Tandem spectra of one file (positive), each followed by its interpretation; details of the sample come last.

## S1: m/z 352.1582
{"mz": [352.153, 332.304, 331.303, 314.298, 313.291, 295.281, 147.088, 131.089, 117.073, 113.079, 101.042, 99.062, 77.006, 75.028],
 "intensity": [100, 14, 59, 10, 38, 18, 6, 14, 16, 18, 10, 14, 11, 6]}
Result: No annotation. Elutes at 13.2 min.

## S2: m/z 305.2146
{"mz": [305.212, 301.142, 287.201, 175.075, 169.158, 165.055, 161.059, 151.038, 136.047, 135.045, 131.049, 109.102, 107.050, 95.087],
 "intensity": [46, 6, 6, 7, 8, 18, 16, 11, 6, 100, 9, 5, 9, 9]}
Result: C19H29O3+; most likely C19H28O3 as [M+H]+. No structure assigned. Likely class: Benzodioxoles. Estimated probability 0.75. Elutes at 13.3 min.
Annotated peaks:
  107.050 = C7H7O+
  109.102 = C8H13+
  131.049 = C9H7O+
  135.045 = C8H7O2+
  151.038 = C8H7O3+
  161.059 = C10H9O2+
  165.055 = C9H9O3+
  175.075 = C11H11O2+
  287.201 = C19H27O2+ loss of H2O
  305.212 = C19H29O3+ precursor
Possible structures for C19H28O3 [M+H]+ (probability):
  CCCCCCCCCCC(=O)Cc1ccc2c(c1)OCO2 (in silico) 11%
  1-(1,3-benzodioxol-5-yl)dodecan-3-one, CCCCCCCCCC(=O)CCc1ccc2c(c1)OCO2 6%
  5-(3-decyloxiran-2-yl)-1,3-benzodioxole, CCCCCCCCCCC1OC1c1ccc2c(c1)OCO2 (in silico) 5%
  2-Dodecanone, 12-(1,3-benzodioxol-5-yl)-, CC(=O)CCCCCCCCCCc1ccc2c(c1)OCO2 4%
  none of these 74%

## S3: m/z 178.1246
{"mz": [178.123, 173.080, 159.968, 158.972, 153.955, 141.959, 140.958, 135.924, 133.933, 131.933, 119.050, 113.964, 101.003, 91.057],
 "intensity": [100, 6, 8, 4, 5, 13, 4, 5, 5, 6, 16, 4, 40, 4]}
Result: Ion formula probably C11H16NO+. This scan alone may not settle the call. Elutes at 13.3 min.

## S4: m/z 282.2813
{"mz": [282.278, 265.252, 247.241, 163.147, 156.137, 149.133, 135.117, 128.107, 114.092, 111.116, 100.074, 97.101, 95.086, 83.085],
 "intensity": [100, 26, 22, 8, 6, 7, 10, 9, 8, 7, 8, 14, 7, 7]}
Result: The ion is C18H36NO+. Likely class: Fatty Acyls. Estimated probability 1.00. Elutes at 13.5 min.
Annotated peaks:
  83.085 = C6H11+
  95.086 = C7H11+
  97.101 = C7H13+
  111.116 = C8H15+
  114.092 = C6H12NO+
  128.107 = C7H14NO+
  135.117 = C10H15+
  149.133 = C11H17+
  247.241 = C18H31+ loss of H2O + NH3
  282.278 = C18H36NO+ precursor

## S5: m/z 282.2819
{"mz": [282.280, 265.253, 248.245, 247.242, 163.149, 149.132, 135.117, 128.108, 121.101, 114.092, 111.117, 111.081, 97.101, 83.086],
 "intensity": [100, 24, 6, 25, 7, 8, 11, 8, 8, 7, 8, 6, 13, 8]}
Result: A weak lead: FA 18:1 amide, C18H35NO, [M+H]+. Estimated probability 0.52. Elutes at 13.5 min.
Annotated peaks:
  83.086 = C6H11+
  97.101 = C7H13+
  111.081 = C7H11O+
  111.117 = C8H15+
  114.092 = C6H12NO+
  121.101 = C9H13+
  128.108 = C7H14NO+
  135.117 = C10H15+
  247.242 = C18H31+ loss of H2O + NH3
  265.253 = C18H33O+ loss of NH3
  282.280 = C18H36NO+ precursor

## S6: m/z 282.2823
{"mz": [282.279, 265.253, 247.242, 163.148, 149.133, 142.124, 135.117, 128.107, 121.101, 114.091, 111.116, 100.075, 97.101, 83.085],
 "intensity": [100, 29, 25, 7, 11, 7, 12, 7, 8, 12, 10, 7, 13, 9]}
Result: A weak lead: FA 18:1 amide, C18H35NO, [M+H]+. Estimated probability 0.52. Elutes at 13.5 min.
Annotated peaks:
  83.085 = C6H11+
  97.101 = C7H13+
  100.075 = C5H10NO+
  111.116 = C8H15+
  114.091 = C6H12NO+
  121.101 = C9H13+
  128.107 = C7H14NO+
  135.117 = C10H15+
  142.124 = C8H16NO+
  149.133 = C11H17+
  247.242 = C18H31+ loss of H2O + NH3
  265.253 = C18H33O+ loss of NH3
  282.279 = C18H36NO+ precursor

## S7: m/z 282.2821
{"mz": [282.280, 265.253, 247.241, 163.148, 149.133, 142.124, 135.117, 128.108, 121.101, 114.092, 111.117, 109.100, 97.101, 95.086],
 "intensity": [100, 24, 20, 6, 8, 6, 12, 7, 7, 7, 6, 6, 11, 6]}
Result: A weak lead: FA 18:1 amide, C18H35NO, [M+H]+. Estimated probability 0.52. Elutes at 13.6 min.
Annotated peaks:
  95.086 = C7H11+
  97.101 = C7H13+
  109.100 = C8H13+
  111.117 = C8H15+
  114.092 = C6H12NO+
  121.101 = C9H13+
  135.117 = C10H15+
  142.124 = C8H16NO+
  149.133 = C11H17+
  247.241 = C18H31+ loss of H2O + NH3
  265.253 = C18H33O+ loss of NH3
  282.280 = C18H36NO+ precursor

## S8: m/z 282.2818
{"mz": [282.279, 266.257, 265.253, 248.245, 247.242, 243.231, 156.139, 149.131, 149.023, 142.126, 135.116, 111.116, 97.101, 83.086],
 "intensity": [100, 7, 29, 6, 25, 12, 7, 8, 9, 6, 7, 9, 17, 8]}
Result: The ion is C18H36NO+. This scan alone may not settle the call. Elutes at 13.6 min.

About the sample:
Instrument: Maxis II HD Bruker q-TOF
Material: NIH natural products library plate 15
Method: filtering window 10 Da
Title: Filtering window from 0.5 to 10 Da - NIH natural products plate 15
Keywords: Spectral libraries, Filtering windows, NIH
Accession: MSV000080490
